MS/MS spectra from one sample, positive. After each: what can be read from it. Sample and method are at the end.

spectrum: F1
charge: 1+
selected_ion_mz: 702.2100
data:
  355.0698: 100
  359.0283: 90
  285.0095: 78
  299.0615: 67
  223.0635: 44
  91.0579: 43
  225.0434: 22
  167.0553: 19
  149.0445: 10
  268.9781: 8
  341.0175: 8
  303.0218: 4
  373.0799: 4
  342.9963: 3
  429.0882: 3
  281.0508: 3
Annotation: Reads as siloxane background ion. Estimated probability 0.95. RT 8.3 min.

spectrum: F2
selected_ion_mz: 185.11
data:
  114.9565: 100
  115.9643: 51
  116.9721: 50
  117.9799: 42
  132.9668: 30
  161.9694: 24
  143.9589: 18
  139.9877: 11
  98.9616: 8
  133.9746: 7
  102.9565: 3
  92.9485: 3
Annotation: Reads as inorganic or metal-containing ion. Estimated probability 0.80. RT 8.3 min.

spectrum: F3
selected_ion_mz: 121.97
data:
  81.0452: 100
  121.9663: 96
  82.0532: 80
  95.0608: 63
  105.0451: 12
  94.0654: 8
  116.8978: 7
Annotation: Unknown. RT 8.4 min.

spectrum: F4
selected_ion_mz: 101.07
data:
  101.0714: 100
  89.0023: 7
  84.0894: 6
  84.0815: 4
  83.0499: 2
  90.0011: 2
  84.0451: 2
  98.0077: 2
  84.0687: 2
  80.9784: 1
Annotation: Low-mass fragments fit 84.0451 C4H6NO+. RT 8.4 min.

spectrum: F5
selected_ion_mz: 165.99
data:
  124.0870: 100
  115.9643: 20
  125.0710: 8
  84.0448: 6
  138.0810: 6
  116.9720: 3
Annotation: No annotation. RT 8.2 min.

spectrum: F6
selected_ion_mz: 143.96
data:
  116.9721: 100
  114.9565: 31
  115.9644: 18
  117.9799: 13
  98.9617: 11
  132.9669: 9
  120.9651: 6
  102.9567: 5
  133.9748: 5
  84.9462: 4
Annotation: Reads as inorganic or metal-containing ion. Estimated probability 0.80. RT 8.3 min.

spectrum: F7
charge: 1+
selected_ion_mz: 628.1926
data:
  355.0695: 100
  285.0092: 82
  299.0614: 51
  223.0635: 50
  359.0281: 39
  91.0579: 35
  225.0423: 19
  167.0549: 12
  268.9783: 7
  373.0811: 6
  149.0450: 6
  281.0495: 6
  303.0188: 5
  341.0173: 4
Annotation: Reads as siloxane background ion. Estimated probability 0.95. RT 7.9 min.

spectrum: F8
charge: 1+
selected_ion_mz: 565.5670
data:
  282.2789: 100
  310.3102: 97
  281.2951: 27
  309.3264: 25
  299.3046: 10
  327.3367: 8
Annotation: Unassigned. RT 8.4 min.

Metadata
Organism: Streptomyces albus
Instrument: Q Exactive
Preparation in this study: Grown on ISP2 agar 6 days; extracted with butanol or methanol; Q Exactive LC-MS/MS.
Study design: Streptomyces albus J1074 was grown on ISP2 agar for 6 days and extracted with butanol and methanol. An uninoculated ISP2 agar extract serves as the medium blank for metabolite profiling.
Run details: time: 6 days; medium: ISP2 agar; strain: J1074
Study: Streptomyces albus J1074
